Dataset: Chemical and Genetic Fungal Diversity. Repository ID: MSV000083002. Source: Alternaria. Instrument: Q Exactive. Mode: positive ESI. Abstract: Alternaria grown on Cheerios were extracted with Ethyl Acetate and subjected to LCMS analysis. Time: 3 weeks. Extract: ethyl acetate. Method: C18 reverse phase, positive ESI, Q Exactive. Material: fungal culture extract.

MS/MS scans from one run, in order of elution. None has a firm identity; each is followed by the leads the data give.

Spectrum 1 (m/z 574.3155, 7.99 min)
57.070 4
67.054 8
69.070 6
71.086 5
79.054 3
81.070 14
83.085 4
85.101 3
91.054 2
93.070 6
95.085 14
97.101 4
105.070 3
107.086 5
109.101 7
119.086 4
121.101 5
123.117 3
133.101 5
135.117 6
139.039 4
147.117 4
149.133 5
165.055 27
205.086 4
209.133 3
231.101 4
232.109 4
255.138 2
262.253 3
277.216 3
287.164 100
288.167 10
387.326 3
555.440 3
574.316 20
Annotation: Tentative formulas, best first: C27H48N3O8S+ (score 0.63, explains 100%); C35H44NO6+ (score 0.35, explains 95%). If right, neutral C27H47N3O8S, [M+H]+. Under C27H48N3O8S+: fragments: 287.164 C18H23O3+, 165.055 C9H9O3+, 149.133 C11H17+, 139.039 C7H7O3+, 135.117 C10H15+, 109.101 C8H13+, 107.086 C8H11+, 97.101 C7H13+, 95.085 C7H11+, 93.070 C7H9+, 83.085 C6H11+, 81.070 C6H9+, 71.086 C5H11+, 69.070 C5H9+, 67.054 C5H7+, 57.070 C4H9+. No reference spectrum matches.

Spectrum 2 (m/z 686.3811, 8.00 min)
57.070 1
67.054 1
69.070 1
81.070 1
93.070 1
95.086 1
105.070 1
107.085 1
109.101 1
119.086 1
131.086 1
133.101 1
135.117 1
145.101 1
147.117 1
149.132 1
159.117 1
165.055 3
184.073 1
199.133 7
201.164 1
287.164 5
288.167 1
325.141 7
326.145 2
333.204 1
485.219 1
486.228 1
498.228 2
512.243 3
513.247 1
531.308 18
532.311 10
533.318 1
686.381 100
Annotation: Low-mass fragments fit 109.101 C8H13+, 105.070 C8H9+, 81.070 C6H9+. Formula: undetermined. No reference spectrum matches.

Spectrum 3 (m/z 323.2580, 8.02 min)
55.055 12 C4H7+
57.070 19 C4H9+
62.060 75
67.054 24 C5H7+
69.070 40 C5H9+
71.086 24 C5H11+
79.054 12 C6H7+
81.070 39 C6H9+
83.086 38 C6H11+
93.070 22 C7H9+
95.049 11 C6H7O+
95.086 37 C7H11+
97.065 10 C6H9O+
97.101 36 C7H13+
99.080 15 C6H11O+
105.070 9 C8H9+
107.086 24 C8H11+
109.101 24 C8H13+
111.117 16 C8H15+
114.091 11
121.101 20
123.117 11 C9H15+
125.096 13 C8H13O+ loss of C12H22O2
133.101 13
135.117 24 C10H15+ loss of C10H20O3
147.117 12
149.132 17 C11H17+ loss of C9H18O3
151.112 30 C10H15O+ loss of C10H20O2
161.132 12 C12H17+ loss of C8H18O3
163.148 11 C12H19+ loss of C8H16O3
179.143 15 C12H19O+ loss of C8H16O2
247.242 18 C18H31+ loss of C2H4O3
265.253 20 C18H33O+ loss of C2H2O2
277.216 64 C18H29O2+ loss of C2H6O
282.279 100
283.283 10
Annotation: Likely formula C20H34O3 ([M+H]+, ion C20H35O3+). Estimated probability 0.81.

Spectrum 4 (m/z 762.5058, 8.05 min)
60.081 2
86.096 10 C5H12N+
87.100 1
120.966 6
125.000 5
164.008 3
184.073 100
185.077 16
186.078 3
337.273 2
426.238 3
457.232 4 C21H39NaO7P+
Annotation: Tentative composition C41H74NNaO8P+. Likely class: Glycerophospholipids. Estimated probability 0.78.

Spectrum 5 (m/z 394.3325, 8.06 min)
57.070 5 C4H9+
67.054 5 C5H7+
69.070 23 C5H9+
71.049 3
81.070 10 C6H9+
83.086 8 C6H11+
86.096 100 C5H12N+
87.100 3
93.070 3
95.086 8 C7H11+
107.085 3
109.101 5 C8H13+
121.101 3
123.117 5 C9H15+
125.132 3
132.102 78 C6H14NO2+
133.105 3
143.085 5 C11H11+
147.117 3
157.101 2
161.133 2
170.118 3
182.118 27 C10H16NO2+
183.119 3
199.148 3
211.148 2
213.164 9 C16H21+ loss of C8H23NO3
225.164 6
249.164 4
250.168 2
251.179 3
267.175 3
269.190 2
348.326 6 C23H42NO+ loss of CH2O2
350.212 2
375.304 3
Annotation: Likely formula C24H43NO3 ([M+H]+, ion C24H44NO3+). Likely class: Carboxylic acids and derivatives. Estimated probability 0.95.

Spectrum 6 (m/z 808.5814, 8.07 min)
57.070 2
67.054 5 C5H7+
69.070 7 C5H9+
71.073 4
79.054 2
81.070 8 C6H9+
83.086 7 C6H11+
86.096 44 C5H12N+
87.100 2
93.070 3
95.086 9 C7H11+
97.101 5 C7H13+
107.085 2
109.101 5 C8H13+
111.117 2
121.101 5
123.117 2
135.117 4 C10H15+
146.982 100 C2H5NaO4P+
147.985 2
149.133 2
184.073 17
185.077 2
188.008 4 C4H8NNaO4P+
262.253 4
265.253 3
451.318 3
467.253 3
603.534 10
604.539 2
624.503 2
625.516 27
626.518 7
749.507 22 C41H75NaO8P+ loss of C3H9N
750.511 6
808.581 27 C44H84NNaO8P+ precursor
Annotation: Tentative composition C44H84NNaO8P+. Likely class: Glycerophospholipids. Estimated probability 0.77.

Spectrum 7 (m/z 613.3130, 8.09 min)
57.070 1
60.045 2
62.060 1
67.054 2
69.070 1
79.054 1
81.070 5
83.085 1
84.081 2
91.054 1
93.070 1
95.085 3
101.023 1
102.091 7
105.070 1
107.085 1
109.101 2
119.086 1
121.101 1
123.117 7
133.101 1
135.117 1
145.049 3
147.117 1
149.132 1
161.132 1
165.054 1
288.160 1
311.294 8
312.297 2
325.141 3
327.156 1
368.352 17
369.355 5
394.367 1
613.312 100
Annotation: Low-mass fragments fit 149.132 C11H17+, 145.049 C6H9O4+, 135.117 C10H15+, 123.117 C9H15+, 109.101 C8H13+, 107.085 C8H11+, 102.091 C5H12NO+, 95.085 C7H11+, 93.070 C7H9+, 84.081 C5H10N+, 83.085 C6H11+, 81.070 C6H9+, 69.070 C5H9+, 67.054 C5H7+, 62.060 C2H8NO+, 60.045 C2H6NO+. Tentative formulas, best first: C34H49N2O4S2+ (score 0.12, explains 90%). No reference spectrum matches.

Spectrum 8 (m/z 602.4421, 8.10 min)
55.055 2 C4H7+
56.050 1 C3H6N+
57.070 1 C4H9+
60.045 26 C2H6NO+
67.054 5 C5H7+
69.070 3 C5H9+
74.060 2 C3H8NO+
79.054 1 C6H7+
81.070 6 C6H9+
83.086 3 C6H11+
91.054 1
93.070 3 C7H9+
95.086 6 C7H11+
97.101 2 C7H13+
107.086 2 C8H11+
109.101 3 C8H13+
121.101 2
123.117 1 C9H15+
133.101 1
135.117 3 C10H15+
149.133 4 C11H17+
163.112 2 C11H15O+
165.055 4 C9H9O3+
181.050 2 C9H9O4+
248.105 3
252.269 1
264.268 1 C18H34N+
265.252 1 C18H33O+
282.279 7 C18H36NO+
287.164 11 C18H23O3+
288.168 2
300.290 6 C18H38NO2+
303.159 13 C18H23O4+
304.162 1
330.206 2 C20H28NO3+
602.442 100 C36H60NO6+ precursor
Annotation: Tentative composition C36H60NO6+. Another ion of the same compound would help confirm this. Estimated probability 0.55.
